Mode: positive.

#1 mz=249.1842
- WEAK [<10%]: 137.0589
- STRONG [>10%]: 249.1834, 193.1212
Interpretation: Ion C16H25O2+, likely [M+H]+ of C16H24O2; structure open. Estimated probability 0.78. RT 9.4 min.
Possible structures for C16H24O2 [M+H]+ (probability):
- 3',5'-Bis(tert-butyl)-4'-hydroxyacetophenone, CC(=O)c1cc(C(C)(C)C)c(O)c(C(C)(C)C)c1 0.33
- not listed 0.67
Annotated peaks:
- 249.1834 = C16H25O2+ (precursor)
- 193.1212 = C12H17O2+

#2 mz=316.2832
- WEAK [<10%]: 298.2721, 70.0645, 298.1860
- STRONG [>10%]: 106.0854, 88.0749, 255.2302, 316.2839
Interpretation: Likely N,N-bis(2-hydroxyethyl)tetradecanamide, CCCCCCCCCCCCCC(=O)N(CCO)CCO or a close isomer (C18H37NO3, [M+H]+). Estimated probability 0.73. RT 9.5 min.
Possible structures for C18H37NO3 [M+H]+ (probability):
- N,N-bis(2-hydroxyethyl)tetradecanamide, CCCCCCCCCCCCCC(=O)N(CCO)CCO 0.73
- not listed 0.27
Annotated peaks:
- 316.2839 = C18H38NO3+ (precursor)
- 298.2721 = C18H36NO2+
- 255.2302 = C16H31O2+
- 106.0854 = C4H12NO2+
- 88.0749 = C4H10NO+
- 70.0645 = C4H8N+

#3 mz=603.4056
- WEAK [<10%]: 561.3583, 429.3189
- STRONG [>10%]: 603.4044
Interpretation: Ion C30H60NaO10+, likely [M+Na]+ of C30H60O10; structure open. This ion alone may not settle the call. Estimated probability 0.88. RT 9.5 min.
Annotated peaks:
- 603.4044 = C30H60NaO10+ (precursor)
- 561.3583 = C27H54NaO10+
- 429.3189 = C24H45O6+

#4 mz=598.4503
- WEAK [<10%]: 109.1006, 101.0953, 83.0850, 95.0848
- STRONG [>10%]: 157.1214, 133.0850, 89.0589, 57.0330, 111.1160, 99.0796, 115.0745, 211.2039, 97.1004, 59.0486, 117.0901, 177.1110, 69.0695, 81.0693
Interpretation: Ion C30H64NO10+, likely [M+NH4]+ of C30H60O10; structure open. A better scan would help confirm this. Estimated probability 0.90. RT 9.5 min.
Possible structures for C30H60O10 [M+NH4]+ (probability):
- C=CCOCC(C)OCC(C)OCC(C)OCC(C)OCC(C)OCC(C)OCC(C)OCC(C)OCC(C)O (in silico) 0.07
- C=CCOC(C)COC(C)COC(C)COC(C)COC(C)COC(C)COC(C)COC(C)COC(C)CO (in silico) 0.04
- not listed 0.89
Annotated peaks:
- 211.2039 = C14H27O+
- 177.1110 = C8H17O4+
- 157.1214 = C9H17O2+
- 133.0850 = C6H13O3+
- 117.0901 = C6H13O2+
- 115.0745 = C6H11O2+
- 111.1160 = C8H15+
- 109.1006 = C8H13+
- 101.0953 = C6H13O+
- 99.0796 = C6H11O+
- 97.1004 = C7H13+
- 95.0848 = C7H11+
- 89.0589 = C4H9O2+
- 83.0850 = C6H11+
- 81.0693 = C6H9+
- 69.0695 = C5H9+
- 59.0486 = C3H7O+
- 57.0330 = C3H5O+

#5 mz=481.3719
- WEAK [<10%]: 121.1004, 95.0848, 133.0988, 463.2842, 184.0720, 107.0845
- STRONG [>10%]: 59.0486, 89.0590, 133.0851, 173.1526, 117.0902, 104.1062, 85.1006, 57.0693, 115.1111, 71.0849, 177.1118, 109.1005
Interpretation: Ion C25H53O8+, likely [M+H]+ of C25H52O8; structure open. Estimated probability 0.79. RT 9.5 min.
Annotated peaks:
- 177.1118 = C8H17O4+
- 173.1526 = C10H21O2+
- 133.0851 = C6H13O3+
- 121.1004 = C9H13+
- 117.0902 = C6H13O2+
- 115.1111 = C7H15O+
- 109.1005 = C8H13+
- 107.0845 = C8H11+
- 95.0848 = C7H11+
- 89.0590 = C4H9O2+
- 85.1006 = C6H13+
- 71.0849 = C5H11+
- 59.0486 = C3H7O+
- 57.0693 = C4H9+

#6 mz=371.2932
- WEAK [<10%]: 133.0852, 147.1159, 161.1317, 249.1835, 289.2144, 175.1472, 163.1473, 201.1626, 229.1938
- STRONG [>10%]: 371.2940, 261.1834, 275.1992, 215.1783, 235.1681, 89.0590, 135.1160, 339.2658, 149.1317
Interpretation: Likely Methyl Deoxycholate, COC(=O)CCC(C)C1CCC2C3CCC4CC(O)CCC4(C)C3CC(O)C12C or a close isomer (C25H42O4, [M+H-2H2O]+). Likely class: Steroids and steroid derivatives. Estimated probability 0.70. RT 9.6 min.
Possible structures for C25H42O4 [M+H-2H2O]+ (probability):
- Methyl Deoxycholate, COC(=O)CCC(C)C1CCC2C3CCC4CC(O)CCC4(C)C3CC(O)C12C 0.22
- not listed 0.78
Annotated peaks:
- 371.2940 = C25H39O2+ (precursor)
- 339.2658 = C24H35O+
- 289.2144 = C19H29O2+
- 275.1992 = C18H27O2+
- 261.1834 = C17H25O2+
- 249.1835 = C16H25O2+
- 235.1681 = C15H23O2+
- 229.1938 = C17H25+
- 215.1783 = C16H23+
- 201.1626 = C15H21+
- 175.1472 = C13H19+
- 163.1473 = C12H19+
- 161.1317 = C12H17+
- 149.1317 = C11H17+
- 147.1159 = C11H15+
- 135.1160 = C10H15+

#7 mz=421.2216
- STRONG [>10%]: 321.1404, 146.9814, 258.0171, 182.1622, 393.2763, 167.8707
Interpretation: Tentative composition C18H38NaO7S+. A better scan would help confirm this. RT 9.6 min.

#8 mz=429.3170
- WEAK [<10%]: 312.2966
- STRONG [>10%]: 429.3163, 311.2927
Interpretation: [M+Na]+ of C22H46O6; a weak lead is Laureth-5, CCCCCCCCCCCCOCCOCCOCCOCCOCCO or something close to it. This ion alone may not settle the call. Estimated probability 0.66. RT 9.6 min.
Annotated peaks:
- 429.3163 = C22H46NaO6+ (precursor)
- 311.2927 = C20H39O2+

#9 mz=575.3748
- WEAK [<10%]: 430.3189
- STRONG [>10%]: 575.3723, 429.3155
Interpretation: Ion C28H56NaO10+, likely [M+Na]+ of C28H56O10; structure open. This ion alone may not settle the call. Estimated probability 0.92. RT 9.7 min.
Annotated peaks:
- 575.3723 = C28H56NaO10+ (precursor)
- 429.3155 = C22H46NaO6+

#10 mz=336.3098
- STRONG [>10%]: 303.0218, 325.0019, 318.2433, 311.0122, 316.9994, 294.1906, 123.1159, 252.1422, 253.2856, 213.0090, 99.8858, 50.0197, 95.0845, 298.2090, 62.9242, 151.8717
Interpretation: Composition C18H42NO4+; not identified further. This ion alone may not settle the call. RT 9.7 min.

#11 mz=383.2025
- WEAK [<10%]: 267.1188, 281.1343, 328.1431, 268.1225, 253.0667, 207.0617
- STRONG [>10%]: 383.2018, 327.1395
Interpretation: [M+Na]+ of C18H32O7, probably Tributyl citrate, CCCCOC(=O)CC(O)(CC(=O)OCCCC)C(=O)OCCCC. Likely class: Carboxylic acids and derivatives. Estimated probability 0.86. RT 9.7 min.
Possible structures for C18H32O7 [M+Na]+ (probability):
- Tributyl citrate, CCCCOC(=O)CC(O)(CC(=O)OCCCC)C(=O)OCCCC 0.86
- tris(2-methylpropyl) 2-hydroxypropane-1,2,3-tricarboxylate, CC(C)COC(=O)CC(O)(CC(=O)OCC(C)C)C(=O)OCC(C)C 0.06
- not listed 0.08
Annotated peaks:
- 383.2018 = C18H32NaO7+ (precursor)
- 327.1395 = C14H24NaO7+
- 281.1343 = C13H22NaO5+
- 267.1188 = C12H20NaO5+

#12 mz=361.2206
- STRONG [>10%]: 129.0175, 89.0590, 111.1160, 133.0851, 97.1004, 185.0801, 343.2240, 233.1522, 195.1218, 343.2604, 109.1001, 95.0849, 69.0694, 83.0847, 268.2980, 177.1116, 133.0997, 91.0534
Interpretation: Ion C18H33O7+, likely [M+H]+ of C18H32O7; structure open. Estimated probability 0.77. RT 9.7 min.
Annotated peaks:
- 233.1522 = C15H21O2+
- 195.1218 = C8H19O5+
- 185.0801 = C9H13O4+
- 177.1116 = C8H17O4+
- 133.0997 = C10H13+
- 133.0851 = C6H13O3+
- 129.0175 = C5H5O4+
- 111.1160 = C8H15+
- 109.1001 = C8H13+
- 97.1004 = C7H13+
- 95.0849 = C7H11+
- 91.0534 = C7H7+
- 89.0590 = C4H9O2+
- 83.0847 = C6H11+
- 69.0694 = C5H9+

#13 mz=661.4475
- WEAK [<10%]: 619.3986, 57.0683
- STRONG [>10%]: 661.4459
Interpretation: Tentative composition C35H65O11+. A better scan would help confirm this. RT 9.7 min.

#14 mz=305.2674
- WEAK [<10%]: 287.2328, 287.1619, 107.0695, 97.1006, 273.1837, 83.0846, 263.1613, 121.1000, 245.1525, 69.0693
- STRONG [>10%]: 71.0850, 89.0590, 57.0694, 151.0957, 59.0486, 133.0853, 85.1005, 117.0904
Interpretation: [M+H]+ of C17H36O4; a weak lead is 2-[2-(2-undecoxyethoxy)ethoxy]ethanol, CCCCCCCCCCCOCCOCCOCCO or something close to it. Estimated probability 0.67. RT 9.8 min.
Possible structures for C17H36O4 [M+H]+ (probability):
- 2-[2-(2-undecoxyethoxy)ethoxy]ethanol, CCCCCCCCCCCOCCOCCOCCO 0.67
- 2-[2-[2-(2-methyldecoxy)ethoxy]ethoxy]ethanol, CCCCCCCCC(C)COCCOCCOCCO 0.04
- not listed 0.29
Annotated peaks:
- 151.0957 = C6H15O4+
- 121.1000 = C9H13+
- 117.0904 = C6H13O2+
- 107.0695 = C4H11O3+
- 97.1006 = C7H13+
- 85.1005 = C6H13+
- 83.0846 = C6H11+
- 71.0850 = C5H11+
- 69.0693 = C5H9+
- 59.0486 = C3H7O+
- 57.0694 = C4H9+

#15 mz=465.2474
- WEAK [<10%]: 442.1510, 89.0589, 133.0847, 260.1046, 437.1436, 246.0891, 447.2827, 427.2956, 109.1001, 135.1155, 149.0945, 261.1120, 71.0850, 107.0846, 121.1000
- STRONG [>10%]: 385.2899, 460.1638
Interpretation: Neutral losses: SO3 to 385.2899. Fragments with one fitting formula: 133.0847 C6H13O3+, 89.0589 C4H9O2+. RT 9.9 min.

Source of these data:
Source given for the study: environmental samples
Instrument: LTQ Orbitrap Elite
Material: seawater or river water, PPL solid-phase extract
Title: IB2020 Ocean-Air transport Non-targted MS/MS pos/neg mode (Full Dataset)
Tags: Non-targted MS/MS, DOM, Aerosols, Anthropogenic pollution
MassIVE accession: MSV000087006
